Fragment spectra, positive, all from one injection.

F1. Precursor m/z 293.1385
strong (>30%): 293.1381 [precursor] 275.1647 200.1283 191.1069 [C12H15O2+] 177.0549 [C10H9O3+] 145.1015 [C11H13+] 117.0548 [C5H9O3+] 95.0856 [C7H11+]
medium (5-30%): 247.1698 243.1389 233.1546 233.1176 [C14H17O3+ loss of C2H4O2] 215.1432 [C15H19O+ loss of CH2O4] 215.1073 [C14H15O2+ loss of C2H6O3] 205.1228 [C13H17O2+ loss of C3H4O3] 201.1275 [C14H17O+ loss of C2H4O4] 187.1120 [C13H15O+] 173.1328 [C13H17+] 173.0965 [C12H13O+] 161.0963 [C11H13O+] 159.1172 [C12H15+] 133.1013 [C10H13+] 131.0856 [C10H11+] 119.0858 [C9H11+] 109.1014 [C8H13+] 107.0856 [C8H11+] 93.0700 [C7H9+] 81.0701 [C6H9+]
-> Ion formula C16H21O5+; adduct and structure open. A better scan would help confirm this. Confidence 0.98. Observed at 7.7 min.

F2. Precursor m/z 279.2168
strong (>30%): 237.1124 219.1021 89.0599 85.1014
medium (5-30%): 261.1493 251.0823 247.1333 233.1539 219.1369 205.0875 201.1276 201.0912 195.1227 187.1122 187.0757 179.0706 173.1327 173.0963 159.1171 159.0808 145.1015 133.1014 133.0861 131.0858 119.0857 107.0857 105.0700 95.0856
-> Likely formula C14H30O5 ([M+H]+, ion C14H31O5+). Some main peaks are unassigned, so the spectrum may be mixed. Observed at 7.8 min.

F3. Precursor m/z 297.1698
strong (>30%): 265.1446 [C15H21O4+ loss of CH4O] 237.1490 [C14H21O3+ loss of C2H4O2] 233.1175 [C14H17O3+ loss of C2H8O2] 219.1382 [C14H19O2+ loss of C2H6O3] 205.1226 [C13H17O2+ loss of C3H8O3] 187.1119 [C13H15O+] 159.1171 [C12H15+] 145.1013 [C11H13+]
medium (5-30%): 247.1696 247.1331 [C15H19O3+ loss of CH6O2] 237.1113 219.1026 [C13H15O3+ loss of C3H10O2] 215.1071 [C14H15O2+ loss of C2H10O3] 201.1277 [C14H17O+ loss of C2H8O4] 191.1069 [C12H15O2+] 173.1326 [C13H17+] 173.0963 171.1169 [C13H15+] 169.1012 [C13H13+] 147.1170 [C11H15+] 133.1013 [C10H13+] 131.0856 [C10H11+] 121.1012 [C9H13+] 119.0857 [C9H11+] 107.0856 [C8H11+] 105.0700 [C8H9+] 95.0856 [C7H11+] 81.0701 [C6H9+]
-> Likely formula C16H24O5 ([M+H]+, ion C16H25O5+). Confidence 0.89. Observed at 7.8 min.

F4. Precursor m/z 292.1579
strong (>30%): 167.1433 [C11H19O+] 126.0222 [C2H8NO3S+] 83.0858 [C6H11+]
medium (5-30%): 292.1575 [precursor] 274.1830 274.1460 260.1298 251.1644 243.1049 [C12H19O3S+ loss of CH7NO] 232.1331 211.0965 197.0811 149.1328 [C11H17+] 121.1013 [C9H13+] 111.0807 [C7H11O+] 107.0857 [C8H11+] 97.1014 [C7H13+] 97.0650 [C6H9O+] 95.0857 [C7H11+] 93.0700 [C7H9+] 81.0702 [C6H9+] 79.0546 [C6H7+]
weak (<5%): 257.1194 133.1014 109.1013 [C8H13+] 105.0699 [C8H9+] 85.0651 [C5H9O+] 83.0494 [C5H7O+]
-> Likely formula C13H25NO4S ([M+H]+, ion C13H26NO4S+). Confidence 0.90. Observed at 7.8 min.

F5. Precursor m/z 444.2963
strong (>30%): 444.2971 [precursor]
medium (5-30%): 394.2598 [C22H36NO5+ loss of CH6O2] 368.2446 [C20H34NO5+ loss of C3H8O2] 165.0915 [C10H13O2+] 159.1170 [C12H15+] 149.0963 [C10H13O+] 147.1165 [C11H15+] 145.1019 [C11H13+] 135.0809 [C9H11O+] 133.1009 [C10H13+] 131.0854 [C10H11+] 123.0806 [C8H11O+] 121.1013 [C9H13+] 120.0657 [C4H10NO3+] 119.0857 [C9H11+] 115.0755 [C6H11O2+] 109.1013 [C8H13+] 107.0856 [C8H11+] 105.0698 [C8H9+] 102.0551 [C4H8NO2+] 101.0600 [C5H9O2+] 95.0856 [C7H11+] 95.0493 [C6H7O+] 93.0700 [C7H9+] 91.0545 [C7H7+] 81.0703 [C6H9+] 81.0337 [C5H5O+] 79.0546 [C6H7+]
-> Ion formula probably C23H42NO7+. Confidence 0.58. Observed at 7.7 min.

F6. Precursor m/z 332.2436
strong (>30%): 332.2448 [precursor] 271.1909 [C15H27O4+ loss of C2H7NO] 116.0708 [C5H10NO2+] 88.0759 [C4H10NO+]
medium (5-30%): 297.1717 283.1551 265.1438 247.1333 233.1179 219.1385 [C14H19O2+] 215.1072 205.1224 202.1075 [C9H16NO4+] 187.1118 174.0764 [C7H12NO4+] 159.1169 [C12H15+] 106.0865 [C4H12NO2+] 95.0857 [C7H11+] 93.0701 [C7H9+] 81.0702 [C6H9+]
weak (<5%): 237.1492 [C14H21O3+ loss of C3H13NO2] 163.1119 149.1330 [C11H17+] 145.1014 [C11H13+] 144.1020 [C7H14NO2+] 121.1013 [C9H13+] 119.0857 [C9H11+] 109.1014 [C8H13+]
-> Likely formula C17H33NO5 ([M+H]+, ion C17H34NO5+). Confidence 0.86. Observed at 7.5 min.

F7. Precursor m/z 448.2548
strong (>30%): 121.0650 [C8H9O+ from *CCOc1ccccc1] 117.0548 [C5H9O3+ from *CCOCC(=O)OC]
medium (5-30%): 448.2594 [precursor] 209.1175 [C12H17O3+ from *CCOCCOCCOc1ccccc1] 165.0913 [C10H13O2+ from *CCOCCOc1ccccc1] 161.0811 [C7H13O4+ from *CCOCCOCC(=O)OC] 93.0700 [C7H9+] 87.0443 [C4H7O2+]
weak (<5%): 149.0963 147.0806 [C10H11O+] 135.0804 131.0705 124.0395 119.0856 119.0493 107.0858 101.0598 95.0857 95.0493 91.0543 89.0599
-> [M+NH4]+ of C21H34O9, probably COC(=O)COCCOCCOCCOCCOCCOCCOc1ccccc1. Likely class: Phenol ethers. Confidence 0.71. Observed at 7.9 min.
Candidates for C21H34O9 [M+NH4]+, with the chance of each: COC(=O)COCCOCCOCCOCCOCCOCCOc1ccccc1 (71%); something else (29%)

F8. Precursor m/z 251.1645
strong (>30%): 251.1647 [precursor] 233.1539 [C15H21O2+ loss of H2O] 219.1381 [C14H19O2+ loss of CH4O] 205.1590 [C14H21O+ loss of CH2O2] 205.1224 [C13H17O2+ loss of C2H6O] 191.1432 [C13H19O+ loss of C2H4O2] 191.1068 [C12H15O2+ loss of C3H8O] 187.1483 [C14H19+ loss of CH2O2 + H2O] 177.1274 [C12H17O+ loss of C3H6O2] 177.0912 [C11H13O2+ loss of C4H10O] 173.1326 [C13H17+ loss of C2H6O3] 173.0964 [C12H13O+ loss of C3H10O2] 163.1119 [C11H15O+ loss of C4H8O2] 159.1170 [C12H15+ loss of C3H8O3] 149.0963 [C10H13O+] 147.1170 [C11H15+] 145.1013 [C11H13+] 135.0806 [C9H11O+] 133.1013 [C10H13+] 131.0856 [C10H11+] 121.1013 [C9H13+] 119.0857 [C9H11+] 109.1013 [C8H13+] 107.0857 [C8H11+] 105.0700 [C8H9+] 95.0856 [C7H11+] 93.0700 [C7H9+] 81.0701 [C6H9+]
-> Ion formula C15H23O3+; adduct and structure open. A better scan would help confirm this. Confidence 0.98. Observed at 7.9 min.

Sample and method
Source given for the study: environmental samples
Mass spectrometer: Q Exactive
Sample: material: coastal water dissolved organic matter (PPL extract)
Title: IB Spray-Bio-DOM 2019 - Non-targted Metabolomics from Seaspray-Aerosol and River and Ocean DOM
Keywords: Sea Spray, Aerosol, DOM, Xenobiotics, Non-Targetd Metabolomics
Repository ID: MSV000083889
